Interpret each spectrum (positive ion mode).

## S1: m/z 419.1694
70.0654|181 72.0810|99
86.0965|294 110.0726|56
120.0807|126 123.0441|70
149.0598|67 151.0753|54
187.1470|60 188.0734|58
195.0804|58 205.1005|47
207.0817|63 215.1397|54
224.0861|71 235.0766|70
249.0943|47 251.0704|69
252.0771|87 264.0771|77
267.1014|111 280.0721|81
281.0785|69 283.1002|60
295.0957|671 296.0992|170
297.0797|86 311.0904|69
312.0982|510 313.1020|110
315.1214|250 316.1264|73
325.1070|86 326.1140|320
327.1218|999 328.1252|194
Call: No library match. No formula scored well. By mass alone: 120.0807 C8H10N+, 86.0965 C5H12N+, 72.0810 C4H10N+, 70.0654 C4H8N+. Observed at 2.6 min.

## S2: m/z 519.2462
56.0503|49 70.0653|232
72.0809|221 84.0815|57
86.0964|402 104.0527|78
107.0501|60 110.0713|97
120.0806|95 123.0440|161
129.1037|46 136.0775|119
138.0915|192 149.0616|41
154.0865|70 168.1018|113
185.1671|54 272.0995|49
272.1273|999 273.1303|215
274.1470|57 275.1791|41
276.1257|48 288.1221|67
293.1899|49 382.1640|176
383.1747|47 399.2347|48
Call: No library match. No formula scored well. By mass alone: 120.0806 C8H10N+, 107.0501 C7H7O+, 86.0964 C5H12N+, 84.0815 C5H10N+, 72.0809 C4H10N+, 70.0653 C4H8N+. Observed at 2.7 min.

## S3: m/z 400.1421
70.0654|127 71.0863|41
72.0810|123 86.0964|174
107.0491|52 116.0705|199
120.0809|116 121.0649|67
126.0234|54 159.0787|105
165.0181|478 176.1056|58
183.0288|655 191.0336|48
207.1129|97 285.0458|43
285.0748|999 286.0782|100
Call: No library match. No formula scored well. By mass alone: 120.0809 C8H10N+, 116.0705 C5H10NO2+, 86.0964 C5H12N+, 72.0810 C4H10N+, 70.0654 C4H8N+. Observed at 2.7 min.

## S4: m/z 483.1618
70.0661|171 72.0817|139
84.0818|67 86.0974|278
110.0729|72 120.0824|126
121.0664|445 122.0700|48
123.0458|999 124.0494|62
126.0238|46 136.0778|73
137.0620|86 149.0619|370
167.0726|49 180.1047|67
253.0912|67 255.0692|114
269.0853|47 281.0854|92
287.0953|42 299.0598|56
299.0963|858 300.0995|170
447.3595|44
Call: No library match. No formula scored well. By mass alone: 86.0974 C5H12N+, 84.0818 C5H10N+, 72.0817 C4H10N+, 70.0661 C4H8N+. Observed at 2.7 min.

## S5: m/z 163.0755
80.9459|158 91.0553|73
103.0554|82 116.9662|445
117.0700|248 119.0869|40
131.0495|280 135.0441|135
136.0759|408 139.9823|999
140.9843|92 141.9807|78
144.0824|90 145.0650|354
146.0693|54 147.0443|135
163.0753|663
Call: Ion C10H11O2+, likely [M+H]+ of C10H10O2; structure open. Some main peaks are unassigned, so the spectrum may be mixed. Observed at 2.8 min.

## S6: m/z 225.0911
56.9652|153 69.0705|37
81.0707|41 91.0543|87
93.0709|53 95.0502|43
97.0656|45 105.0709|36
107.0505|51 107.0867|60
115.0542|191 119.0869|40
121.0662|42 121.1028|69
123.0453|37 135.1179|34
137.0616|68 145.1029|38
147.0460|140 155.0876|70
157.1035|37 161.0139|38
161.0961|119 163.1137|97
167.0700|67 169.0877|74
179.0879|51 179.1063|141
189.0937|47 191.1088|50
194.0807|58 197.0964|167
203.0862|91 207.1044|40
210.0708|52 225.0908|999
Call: Tentative composition C15H13O2+. May be an in-source fragment. Observed at 2.9 min.

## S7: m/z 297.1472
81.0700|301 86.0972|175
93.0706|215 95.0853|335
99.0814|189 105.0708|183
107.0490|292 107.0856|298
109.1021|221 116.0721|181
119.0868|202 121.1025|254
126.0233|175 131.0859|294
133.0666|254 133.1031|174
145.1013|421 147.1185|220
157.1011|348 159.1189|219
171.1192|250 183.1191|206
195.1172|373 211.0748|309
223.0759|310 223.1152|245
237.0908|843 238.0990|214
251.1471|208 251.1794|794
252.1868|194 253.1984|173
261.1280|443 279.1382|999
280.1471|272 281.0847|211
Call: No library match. No formula scored well. Losses from the precursor: H2O to 279.1382, 2 H2O to 261.1280. By mass alone: 157.1011 C12H13+, 145.1013 C11H13+, 131.0859 C10H11+, 109.1021 C8H13+, 107.0856 C8H11+, 105.0708 C8H9+, 99.0814 C6H11O+, 95.0853 C7H11+, 93.0706 C7H9+, 86.0972 C5H12N+, 81.0700 C6H9+. Observed at 3.0 min.

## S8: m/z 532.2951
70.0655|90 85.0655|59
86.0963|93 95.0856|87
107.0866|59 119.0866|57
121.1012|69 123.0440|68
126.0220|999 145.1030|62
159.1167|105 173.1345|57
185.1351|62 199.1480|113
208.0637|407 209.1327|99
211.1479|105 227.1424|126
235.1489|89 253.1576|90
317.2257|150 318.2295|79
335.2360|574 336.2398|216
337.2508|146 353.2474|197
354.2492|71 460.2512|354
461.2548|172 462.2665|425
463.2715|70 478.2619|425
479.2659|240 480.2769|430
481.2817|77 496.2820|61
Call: Ion C26H46NO8S+, likely [M+H]+ of C26H45NO8S; structure open. Class: Steroids and steroid derivatives. Observed at 3.0 min.
Annotated peaks: 70.0655: C4H8N+ | 85.0655: C5H9O+ | 86.0963: C5H12N+ | 95.0856: C7H11+ | 107.0866: C8H11+ | 119.0866: C9H11+ | 121.1012: C9H13+ | 123.0440: C7H7O2+ | 126.0220: C2H8NO3S+ | 159.1167: C12H15+ | 185.1351: C11H21S+ | 199.1480: C15H19+ | 208.0637: C7H14NO4S+ | 209.1327: C16H17+ | 211.1479: C16H19+ | 227.1424: C16H19O+ | 235.1489: C18H19+ | 253.1576: C18H21O+ | 317.2257: C24H29+ | 318.2295: C16H32NO5+ | 335.2360: C24H31O+ | 337.2508: C24H33O+ | 353.2474: C24H33O2+ | 460.2512: C26H38NO4S+ (loss of H8O4) | 478.2619: C26H40NO5S+ (loss of 3 H2O) | 479.2659: C23H43O8S+ (loss of C3H3N)
Structure candidates for C26H45NO8S [M+H]+, most likely first: CC(CCC(=O)NCCS(=O)(=O)O)C1CCC2(O)C3C(O)CC4CC(O)CC(O)C4(C)C3CCC12C, p=6% | CC(CCC(=O)NCCS(=O)(=O)O)C1CCC2C3C(O)C(O)C4CC(O)CCC4(C)C3CC(O)C12C (in silico), p=5% | CC(CCC(=O)NCCS(=O)(=O)O)C1CCC2C3C(O)CC4C(O)C(O)CCC4(C)C3CC(O)C12C, p=3% | other, p=86%

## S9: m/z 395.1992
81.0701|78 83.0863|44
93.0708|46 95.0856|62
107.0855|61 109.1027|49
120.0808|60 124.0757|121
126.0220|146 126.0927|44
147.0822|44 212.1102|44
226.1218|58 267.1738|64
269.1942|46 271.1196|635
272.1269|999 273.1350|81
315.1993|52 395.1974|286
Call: Tentative composition C23H27N2O4+. Observed at 3.3 min.
Annotated peaks: 81.0701: C6H9+ | 83.0863: C6H11+ | 93.0708: C7H9+ | 95.0856: C7H11+ | 107.0855: C8H11+ | 120.0808: C8H10N+ | 124.0757: C7H10NO+ | 226.1218: C15H16NO+ | 267.1738: C19H23O+ | 271.1196: C16H17NO3+• | 272.1269: C16H18NO3+ | 395.1974: precursor

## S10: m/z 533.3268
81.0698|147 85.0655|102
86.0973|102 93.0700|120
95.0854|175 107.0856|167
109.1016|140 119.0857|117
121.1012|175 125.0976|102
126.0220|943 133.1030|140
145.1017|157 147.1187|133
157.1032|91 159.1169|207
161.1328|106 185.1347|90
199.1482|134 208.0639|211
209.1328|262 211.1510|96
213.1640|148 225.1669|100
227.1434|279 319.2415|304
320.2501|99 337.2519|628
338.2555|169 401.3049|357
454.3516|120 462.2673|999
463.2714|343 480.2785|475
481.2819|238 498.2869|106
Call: [M+NH4]+ of C26H45NO7S; best candidate, uncertain: taurohyocholic acid, CC(CCC(=O)NCCS(=O)(=O)O)C1CCC2C3C(O)C(O)C4CC(O)CCC4(C)C3CCC12C. Class: Steroids and steroid derivatives. Observed at 3.7 min.
Annotated peaks: 81.0698: C6H9+ | 85.0655: C5H9O+ | 86.0973: C5H12N+ | 93.0700: C7H9+ | 95.0854: C7H11+ | 107.0856: C8H11+ | 109.1016: C8H13+ | 119.0857: C9H11+ | 121.1012: C9H13+ | 126.0220: C2H8NO3S+ | 145.1017: C11H13+ | 159.1169: C12H15+ | 161.1328: C12H17+ | 185.1347: C11H21S+ | 199.1482: C15H19+ | 208.0639: C7H14NO4S+ | 211.1510: C13H23S+ | 213.1640: C16H21+ | 225.1669: C14H25S+ | 227.1434: C16H19O+ | 454.3516: C26H48NO5+ (loss of HNO2S) | 462.2673: C26H40NO4S+ (loss of H9NO3) | 480.2785: C26H42NO5S+ (loss of 2 H2O + NH3) | 498.2869: C26H44NO6S+ (loss of H2O + NH3)
Structure candidates for C26H45NO7S [M+NH4]+, most likely first: taurohyocholic acid, CC(CCC(=O)NCCS(=O)(=O)O)C1CCC2C3C(O)C(O)C4CC(O)CCC4(C)C3CCC12C, p=64% | CC(CCC(=O)NCCS(=O)(=O)O)C1CCC2C3(O)CCC4CC(O)CCC4(C)C3CC(O)C12C, p=5% | other, p=31%

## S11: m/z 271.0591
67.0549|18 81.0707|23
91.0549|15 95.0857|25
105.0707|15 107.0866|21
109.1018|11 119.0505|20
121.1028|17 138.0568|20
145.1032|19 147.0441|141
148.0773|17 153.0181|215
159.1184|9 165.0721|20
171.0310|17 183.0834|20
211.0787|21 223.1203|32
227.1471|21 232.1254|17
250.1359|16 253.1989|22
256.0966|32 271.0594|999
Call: Tentative composition C15H11O5+. Observed at 3.8 min.
Annotated peaks: 91.0549: C7H7+ | 147.0441: C9H7O2+ | 153.0181: C7H5O4+ | 271.0594: precursor

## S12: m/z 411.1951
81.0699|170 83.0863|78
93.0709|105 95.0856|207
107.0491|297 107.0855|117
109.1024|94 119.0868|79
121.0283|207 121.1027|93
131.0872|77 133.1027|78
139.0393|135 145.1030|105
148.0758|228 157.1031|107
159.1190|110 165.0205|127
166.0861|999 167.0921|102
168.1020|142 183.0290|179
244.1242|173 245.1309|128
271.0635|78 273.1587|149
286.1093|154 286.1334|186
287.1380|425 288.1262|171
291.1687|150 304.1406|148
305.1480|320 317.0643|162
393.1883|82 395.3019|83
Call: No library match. Candidate ion formulas, none certain: C20H31N2O5S+ (score 0.28, explains 96%). By mass alone: 107.0855 C8H11+, 95.0856 C7H11+, 93.0709 C7H9+, 83.0863 C6H11+, 81.0699 C6H9+. Observed at 3.8 min.

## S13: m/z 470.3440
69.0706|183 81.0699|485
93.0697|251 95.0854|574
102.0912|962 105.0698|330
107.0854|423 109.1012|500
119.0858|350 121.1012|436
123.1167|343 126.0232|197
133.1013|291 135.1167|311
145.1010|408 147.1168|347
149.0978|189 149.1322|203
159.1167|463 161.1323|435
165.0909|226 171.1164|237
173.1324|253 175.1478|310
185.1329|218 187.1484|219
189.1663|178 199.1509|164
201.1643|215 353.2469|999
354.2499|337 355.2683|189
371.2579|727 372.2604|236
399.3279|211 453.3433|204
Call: Tentative composition C26H48NO6+. Observed at 3.9 min.
Annotated peaks: 69.0706: C5H9+ | 81.0699: C6H9+ | 93.0697: C7H9+ | 95.0854: C7H11+ | 105.0698: C8H9+ | 107.0854: C8H11+ | 109.1012: C8H13+ | 119.0858: C9H11+ | 121.1012: C9H13+ | 123.1167: C9H15+ | 133.1013: C10H13+ | 135.1167: C10H15+ | 145.1010: C11H13+ | 147.1168: C11H15+ | 149.1322: C11H17+ | 159.1167: C12H15+ | 161.1323: C12H17+ | 165.0909: C10H13O2+ | 171.1164: C13H15+ | 173.1324: C13H17+ | 175.1478: C13H19+ | 185.1329: C14H17+ | 187.1484: C14H19+ | 201.1643: C15H21+ | 353.2469: C24H33O2+ | 371.2579: C24H35O3+ (loss of C2H13NO3) | 453.3433: C26H47NO5+•

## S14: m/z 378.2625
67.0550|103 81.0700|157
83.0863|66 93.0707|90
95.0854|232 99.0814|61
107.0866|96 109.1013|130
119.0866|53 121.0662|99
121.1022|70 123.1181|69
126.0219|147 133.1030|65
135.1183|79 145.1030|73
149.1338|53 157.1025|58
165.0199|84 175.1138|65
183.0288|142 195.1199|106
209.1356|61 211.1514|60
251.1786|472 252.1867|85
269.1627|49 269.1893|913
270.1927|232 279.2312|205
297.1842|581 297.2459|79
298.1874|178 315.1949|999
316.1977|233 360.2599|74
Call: Ion C22H36NO4+, likely [M+NH4]+ of C22H32O4; structure open. Class: Prenol lipids. Observed at 4.0 min.
Annotated peaks: 67.0550: C5H7+ | 81.0700: C6H9+ | 83.0863: C6H11+ | 93.0707: C7H9+ | 95.0854: C7H11+ | 99.0814: C6H11O+ | 107.0866: C8H11+ | 109.1013: C8H13+ | 119.0866: C9H11+ | 121.1022: C9H13+ | 251.1786: C19H23+ | 269.1893: C19H25O+ | 279.2312: C18H31O2+ (loss of C4H5NO2) | 297.1842: C20H25O2+ (loss of C2H11NO2) | 315.1949: C20H27O3+ (loss of C2H9NO)

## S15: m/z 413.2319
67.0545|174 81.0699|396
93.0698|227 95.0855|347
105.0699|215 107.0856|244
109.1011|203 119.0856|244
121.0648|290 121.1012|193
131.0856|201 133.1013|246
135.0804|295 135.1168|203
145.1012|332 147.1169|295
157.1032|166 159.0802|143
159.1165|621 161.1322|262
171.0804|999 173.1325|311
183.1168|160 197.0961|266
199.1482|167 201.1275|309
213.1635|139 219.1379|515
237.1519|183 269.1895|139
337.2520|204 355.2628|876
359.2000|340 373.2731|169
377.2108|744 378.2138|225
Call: Tentative composition C25H33O5+. Observed at 4.1 min.
Annotated peaks: 67.0545: C5H7+ | 81.0699: C6H9+ | 93.0698: C7H9+ | 95.0855: C7H11+ | 105.0699: C8H9+ | 107.0856: C8H11+ | 109.1011: C8H13+ | 119.0856: C9H11+ | 121.0648: C8H9O+ | 121.1012: C9H13+ | 131.0856: C10H11+ | 133.1013: C10H13+ | 135.0804: C9H11O+ | 135.1168: C10H15+ | 145.1012: C11H13+ | 147.1169: C11H15+ | 159.0802: C11H11O+ | 159.1165: C12H15+ | 161.1322: C12H17+ | 171.0804: C12H11O+ | 173.1325: C13H17+ | 183.1168: C14H15+ | 197.0961: C14H13O+ | 199.1482: C15H19+ | 201.1275: C14H17O+ | 213.1635: C16H21+ | 219.1379: C14H19O2+ | 269.1895: C19H25O+ | 359.2000: C25H27O2+ (loss of 3 H2O) | 377.2108: C25H29O3+ (loss of 2 H2O)

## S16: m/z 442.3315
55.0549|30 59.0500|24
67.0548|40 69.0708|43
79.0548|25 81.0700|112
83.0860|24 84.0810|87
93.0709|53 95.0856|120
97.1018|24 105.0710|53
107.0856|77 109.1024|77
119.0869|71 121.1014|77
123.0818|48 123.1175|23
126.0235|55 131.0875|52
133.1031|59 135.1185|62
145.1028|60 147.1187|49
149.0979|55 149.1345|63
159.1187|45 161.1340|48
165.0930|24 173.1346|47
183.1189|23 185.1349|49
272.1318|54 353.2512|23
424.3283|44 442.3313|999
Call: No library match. No formula scored well. By mass alone: 123.1175 C9H15+, 121.1014 C9H13+, 109.1024 C8H13+, 107.0856 C8H11+, 105.0710 C8H9+, 97.1018 C7H13+, 95.0856 C7H11+, 93.0709 C7H9+, 84.0810 C5H10N+, 83.0860 C6H11+, 81.0700 C6H9+, 79.0548 C6H7+, 69.0708 C5H9+, 67.0548 C5H7+, 59.0500 C3H7O+, 55.0549 C4H7+. Observed at 4.2 min.

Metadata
Organism: Mus musculus
Acquired on: Q-Exactive
Preparation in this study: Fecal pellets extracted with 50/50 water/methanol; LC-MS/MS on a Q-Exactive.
Genotype: LDLR knockout
Medium: high-fat diet
Dose: 4 weeks
Cage: 10
Latitude and longitude as deposited: 32.84 N, 117.26 W
Setting: In chamber
Time: collection 6
Extract: 50/50 water/methanol
Material: feces
Treatment: intermittent hypoxia (IHH)
Title: Mouse Fecal Metabolites
Keywords: Mouse, Fecal, Feces
MassIVE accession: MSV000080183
